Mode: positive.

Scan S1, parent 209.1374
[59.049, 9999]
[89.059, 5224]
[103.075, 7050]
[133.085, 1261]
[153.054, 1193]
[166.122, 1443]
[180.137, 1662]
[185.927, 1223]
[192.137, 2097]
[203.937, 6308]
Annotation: Best ion formula, uncertain: C9H21O5+. This spectrum alone may not be enough to confirm it. It comes off at 3.2 min.
Fragment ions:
m/z 133.085 C6H13O3+ loss of C3H8O2
m/z 103.075 C5H11O2+
m/z 89.059 C4H9O2+
m/z 59.049 C3H7O+
Structure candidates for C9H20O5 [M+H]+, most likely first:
COCCOCCOCCOCCO 0.43
other 0.57

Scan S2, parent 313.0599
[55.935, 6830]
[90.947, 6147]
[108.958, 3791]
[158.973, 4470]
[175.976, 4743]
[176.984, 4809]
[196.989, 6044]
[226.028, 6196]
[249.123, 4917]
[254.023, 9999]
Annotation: Likely iron adduct ion: FeC12H19NO5+. It comes off at 3.2 min.

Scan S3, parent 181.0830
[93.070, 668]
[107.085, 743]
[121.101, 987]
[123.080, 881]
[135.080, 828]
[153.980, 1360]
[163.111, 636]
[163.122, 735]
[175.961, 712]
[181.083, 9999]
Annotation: Best ion formula, uncertain: C8H14NaO3+. This spectrum alone may not be enough to confirm it. It comes off at 3.3 min.

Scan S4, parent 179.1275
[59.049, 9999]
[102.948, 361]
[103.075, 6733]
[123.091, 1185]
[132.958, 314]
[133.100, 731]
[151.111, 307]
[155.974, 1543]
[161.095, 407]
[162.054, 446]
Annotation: C8H19O4+; most likely C8H18O4 as [M+H]+. No structure assigned. This spectrum alone may not be enough to confirm it. It comes off at 3.3 min.
Fragment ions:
m/z 103.075 C5H11O2+ loss of C3H8O2
m/z 59.049 C3H7O+
Structure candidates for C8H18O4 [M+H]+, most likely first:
2-(2-(2-ethoxyethoxy)ethoxy)ethanol, COCCOCCOCCOC 0.23
1-[2-(2-hydroxypropoxy)ethoxy]propan-2-ol, CC(O)COCCOCC(C)O 0.03
other 0.74

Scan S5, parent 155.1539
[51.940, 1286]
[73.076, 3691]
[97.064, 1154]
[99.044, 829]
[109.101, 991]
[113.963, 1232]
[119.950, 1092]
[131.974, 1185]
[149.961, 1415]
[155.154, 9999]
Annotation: Best ion formula, uncertain: C9H19N2+. It comes off at 3.4 min.

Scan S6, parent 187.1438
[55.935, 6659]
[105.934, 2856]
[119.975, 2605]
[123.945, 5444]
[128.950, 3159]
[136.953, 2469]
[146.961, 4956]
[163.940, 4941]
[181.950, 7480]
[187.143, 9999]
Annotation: Reads as inorganic or metal-containing ion. It comes off at 3.4 min.

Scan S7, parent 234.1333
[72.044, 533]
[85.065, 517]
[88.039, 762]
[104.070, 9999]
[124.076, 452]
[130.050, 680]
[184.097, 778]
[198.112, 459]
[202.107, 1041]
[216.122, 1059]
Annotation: Tentatively Methyl pantothenate, COC(=O)CCNC(=O)C(O)C(C)(C)CO (C10H19NO5, [M+H]+). It comes off at 3.5 min.
Fragment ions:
m/z 216.122 C10H18NO4+ loss of H2O
m/z 202.107 C9H16NO4+ loss of CH4O
m/z 198.112 C10H16NO3+ loss of 2 H2O
m/z 184.097 C9H14NO3+ loss of CH6O2
m/z 130.050 C5H8NO3+
m/z 124.076 C7H10NO+
m/z 104.070 C4H10NO2+
m/z 88.039 C3H6NO2+
m/z 85.065 C5H9O+
m/z 72.044 C3H6NO+
Structure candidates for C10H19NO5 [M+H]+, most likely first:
Methyl pantothenate, COC(=O)CCNC(=O)C(O)C(C)(C)CO 0.53
other 0.47

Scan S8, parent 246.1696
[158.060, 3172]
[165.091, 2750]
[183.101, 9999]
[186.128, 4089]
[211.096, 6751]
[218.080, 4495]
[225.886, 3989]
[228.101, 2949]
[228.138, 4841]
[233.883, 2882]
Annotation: Best ion formula, uncertain: C12H24NO4+. It comes off at 3.5 min.

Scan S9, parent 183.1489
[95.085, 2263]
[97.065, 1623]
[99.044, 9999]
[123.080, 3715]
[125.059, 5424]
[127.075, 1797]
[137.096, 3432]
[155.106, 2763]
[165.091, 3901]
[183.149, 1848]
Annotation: Best ion formula, uncertain: C10H19N2O+. Another ion of the same compound would help confirm this. Some main peaks are unassigned, so the spectrum may be mixed. It comes off at 3.6 min.

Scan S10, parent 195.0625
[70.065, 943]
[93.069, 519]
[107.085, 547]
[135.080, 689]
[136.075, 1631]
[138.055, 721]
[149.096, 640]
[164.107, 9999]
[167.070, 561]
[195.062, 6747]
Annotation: Ion formula C8H12NaO4+; adduct and structure open. Another ion of the same compound would help confirm this. It comes off at 3.6 min.

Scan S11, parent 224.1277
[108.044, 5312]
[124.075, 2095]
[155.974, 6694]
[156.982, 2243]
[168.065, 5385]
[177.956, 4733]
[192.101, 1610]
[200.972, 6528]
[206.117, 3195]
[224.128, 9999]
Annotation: Best ion formula, uncertain: C12H18NO3+. It comes off at 3.6 min.

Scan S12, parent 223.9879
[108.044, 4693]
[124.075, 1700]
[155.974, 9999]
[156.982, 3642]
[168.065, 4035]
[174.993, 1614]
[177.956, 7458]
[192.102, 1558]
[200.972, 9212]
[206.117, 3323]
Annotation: Reads as inorganic or metal-containing ion. It comes off at 3.6 min.

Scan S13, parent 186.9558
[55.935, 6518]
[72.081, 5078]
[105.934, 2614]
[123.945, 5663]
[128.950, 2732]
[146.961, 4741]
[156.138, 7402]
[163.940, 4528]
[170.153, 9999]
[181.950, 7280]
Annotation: Reads as inorganic or metal-containing ion. It comes off at 3.7 min.

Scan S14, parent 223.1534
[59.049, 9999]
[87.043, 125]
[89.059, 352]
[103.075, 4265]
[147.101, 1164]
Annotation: Tentatively Tetraglyme, COCCOCCOCCOCCOC (C10H22O5, [M+H]+). It comes off at 3.7 min.
Fragment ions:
m/z 147.101 C7H15O3+ loss of C3H8O2
m/z 103.075 C5H11O2+
m/z 59.049 C3H7O+
Structure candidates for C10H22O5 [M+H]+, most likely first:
Tetraglyme, COCCOCCOCCOCCOC 0.64
other 0.36

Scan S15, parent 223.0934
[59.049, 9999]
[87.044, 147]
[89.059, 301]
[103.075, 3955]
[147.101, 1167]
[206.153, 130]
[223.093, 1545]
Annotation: Best ion formula, uncertain: C10H16NaO4+. Another ion of the same compound would help confirm this. It comes off at 3.7 min.
Fragment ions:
m/z 223.093 precursor
m/z 147.101 C7H15O3+ loss of C3HNaO
m/z 103.075 C5H11O2+
m/z 59.049 C3H7O+

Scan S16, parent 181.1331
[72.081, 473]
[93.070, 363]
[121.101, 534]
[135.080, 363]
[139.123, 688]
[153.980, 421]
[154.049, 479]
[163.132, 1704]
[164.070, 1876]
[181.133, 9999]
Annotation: C10H17N2O+; most likely C10H16N2O as [M+H]+. No structure assigned. It comes off at 3.8 min.

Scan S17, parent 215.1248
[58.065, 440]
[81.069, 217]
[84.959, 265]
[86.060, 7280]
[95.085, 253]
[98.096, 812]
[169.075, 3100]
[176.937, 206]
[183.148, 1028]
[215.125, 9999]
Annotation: Best ion formula, uncertain: C9H20NaO4+. Another ion of the same compound would help confirm this. It comes off at 3.8 min.

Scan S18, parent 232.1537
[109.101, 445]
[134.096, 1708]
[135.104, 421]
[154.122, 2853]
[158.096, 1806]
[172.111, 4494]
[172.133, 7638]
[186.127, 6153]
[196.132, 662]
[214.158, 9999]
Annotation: Ion formula C11H22NO4+; adduct and structure open. It comes off at 3.8 min.

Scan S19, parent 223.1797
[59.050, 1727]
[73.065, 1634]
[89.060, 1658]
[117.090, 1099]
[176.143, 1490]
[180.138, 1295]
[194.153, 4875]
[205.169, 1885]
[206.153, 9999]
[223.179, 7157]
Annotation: C13H23N2O+; most likely C13H22N2O as [M+H]+. No structure assigned. It comes off at 3.8 min.
Fragment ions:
m/z 223.179 precursor
m/z 206.153 C13H20NO+ loss of NH3
m/z 205.169 C13H21N2+ loss of H2O
m/z 194.153 C12H20NO+ loss of CH3N
m/z 180.138 C11H18NO+ loss of C2H5N
m/z 176.143 C12H18N+ loss of CH5NO
m/z 73.065 C4H9O+
m/z 59.050 C3H7O+

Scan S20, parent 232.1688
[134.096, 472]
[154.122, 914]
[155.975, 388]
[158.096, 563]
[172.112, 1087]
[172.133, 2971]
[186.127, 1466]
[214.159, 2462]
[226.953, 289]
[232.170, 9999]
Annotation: Ion formula C15H22NO+; adduct and structure open. It comes off at 3.8 min.
Fragment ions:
m/z 232.170 precursor
m/z 214.159 C15H20N+ loss of H2O
m/z 186.127 C13H16N+ loss of C2H6O
m/z 172.112 C12H14N+ loss of C3H8O
m/z 158.096 C11H12N+ loss of C4H10O
m/z 154.122 C9H16NO+ loss of C6H6
m/z 134.096 C9H12N+ loss of C6H10O

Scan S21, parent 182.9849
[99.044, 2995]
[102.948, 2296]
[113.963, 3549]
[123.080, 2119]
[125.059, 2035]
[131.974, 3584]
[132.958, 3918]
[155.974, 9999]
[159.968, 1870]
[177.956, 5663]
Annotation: Reads as inorganic or metal-containing ion. It comes off at 3.8 min.

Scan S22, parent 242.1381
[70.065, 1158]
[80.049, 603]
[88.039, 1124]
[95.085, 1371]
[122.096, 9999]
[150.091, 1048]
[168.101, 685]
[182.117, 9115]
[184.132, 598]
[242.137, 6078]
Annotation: Tentatively C=C(C)C1CNC(C(=O)OC)C1CC(=O)OC (C12H19NO4, [M+H]+). It comes off at 3.9 min.
Fragment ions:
m/z 242.137 precursor
m/z 184.132 C10H18NO2+ loss of C2H2O2
m/z 182.117 C10H16NO2+ loss of C2H4O2
m/z 168.101 C9H14NO2+ loss of C3H6O2
m/z 150.091 C9H12NO+ loss of C3H8O3
m/z 122.096 C8H12N+
m/z 95.085 C7H11+
m/z 88.039 C3H6NO2+
m/z 80.049 C5H6N+
m/z 70.065 C4H8N+
Structure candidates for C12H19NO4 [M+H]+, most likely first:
C=C(C)C1CNC(C(=O)OC)C1CC(=O)OC 0.51
other 0.49

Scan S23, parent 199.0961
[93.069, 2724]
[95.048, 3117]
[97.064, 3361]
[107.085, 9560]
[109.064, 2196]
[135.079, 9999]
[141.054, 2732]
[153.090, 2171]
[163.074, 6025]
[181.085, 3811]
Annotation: C10H15O4+; most likely C10H14O4 as [M+H]+. No structure assigned. It comes off at 3.9 min.
Fragment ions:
m/z 181.085 C10H13O3+ loss of H2O
m/z 163.074 C10H11O2+ loss of 2 H2O
m/z 141.054 C7H9O3+ loss of C3H6O
m/z 135.079 C9H11O+ loss of CH2O2 + H2O
m/z 109.064 C7H9O+ loss of C3H6O3
m/z 107.085 C8H11+ loss of C2H4O4
m/z 97.064 C6H9O+
m/z 95.048 C6H7O+
m/z 93.069 C7H9+

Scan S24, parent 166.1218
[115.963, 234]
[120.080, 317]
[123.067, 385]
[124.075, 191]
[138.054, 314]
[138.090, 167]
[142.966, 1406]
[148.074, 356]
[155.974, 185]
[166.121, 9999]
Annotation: Best ion formula, uncertain: C10H16NO+. A better scan would help confirm this. It comes off at 4.0 min.

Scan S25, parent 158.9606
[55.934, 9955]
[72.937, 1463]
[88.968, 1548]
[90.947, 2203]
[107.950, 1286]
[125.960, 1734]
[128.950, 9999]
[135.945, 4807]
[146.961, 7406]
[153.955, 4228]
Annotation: Reads as inorganic or metal-containing ion. It comes off at 4.0 min.

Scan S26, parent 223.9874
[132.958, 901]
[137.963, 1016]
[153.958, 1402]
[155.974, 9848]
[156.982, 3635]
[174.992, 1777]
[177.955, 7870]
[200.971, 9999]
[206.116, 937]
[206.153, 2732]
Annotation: Reads as inorganic or metal-containing ion. It comes off at 4.0 min.

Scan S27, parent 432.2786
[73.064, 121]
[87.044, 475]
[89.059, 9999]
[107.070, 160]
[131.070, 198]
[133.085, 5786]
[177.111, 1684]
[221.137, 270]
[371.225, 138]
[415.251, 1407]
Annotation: [M+NH4]+ of C18H38O10, probably Nonaethylene glycol, OCCOCCOCCOCCOCCOCCOCCOCCOCCO. Likely class: Organooxygen compounds. It comes off at 4.0 min.
Fragment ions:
m/z 415.251 C18H39O10+ loss of NH3
m/z 177.111 C8H17O4+ from *CCOCCOCCOCCO
m/z 133.085 C6H13O3+ from *CCOCCOCCO
m/z 89.059 C4H9O2+ from *CCOCCO
m/z 87.044 C4H7O2+
Structure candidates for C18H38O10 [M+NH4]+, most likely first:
Nonaethylene glycol, OCCOCCOCCOCCOCCOCCOCCOCCOCCO 0.88
other 0.12

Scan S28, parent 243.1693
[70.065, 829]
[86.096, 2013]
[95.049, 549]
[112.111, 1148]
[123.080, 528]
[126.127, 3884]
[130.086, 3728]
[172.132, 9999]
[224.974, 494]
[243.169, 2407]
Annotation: C12H23N2O3+; most likely C12H22N2O3 as [M+H]+. No structure assigned. It comes off at 4.0 min.
Fragment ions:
m/z 243.169 precursor
m/z 172.132 C9H18NO2+ loss of C3H5NO
m/z 130.086 C6H12NO2+
m/z 126.127 C8H16N+
m/z 123.080 C8H11O+
m/z 112.111 C7H14N+
m/z 95.049 C6H7O+
m/z 86.096 C5H12N+
m/z 70.065 C4H8N+

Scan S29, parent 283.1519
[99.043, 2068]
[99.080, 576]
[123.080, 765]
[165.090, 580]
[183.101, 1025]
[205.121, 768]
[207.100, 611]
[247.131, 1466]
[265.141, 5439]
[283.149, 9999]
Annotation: Losses from the precursor: H2O to 265.141, 2 H2O to 247.131. Low-mass fragments fit 99.080 C6H11O+. Formula: undetermined. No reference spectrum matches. It comes off at 4.0 min.

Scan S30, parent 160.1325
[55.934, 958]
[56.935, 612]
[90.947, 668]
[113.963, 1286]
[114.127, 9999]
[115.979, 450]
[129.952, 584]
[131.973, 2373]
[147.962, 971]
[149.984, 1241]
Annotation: Best ion formula, uncertain: C8H18NO2+. A better scan would help confirm this. It comes off at 4.0 min.
Fragment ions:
m/z 114.127 C7H16N+ loss of CH2O2

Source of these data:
Source given for the study: environmental samples
Material: algae extract
Extract: PPL solid-phase extraction
Method: laboratory 16
Data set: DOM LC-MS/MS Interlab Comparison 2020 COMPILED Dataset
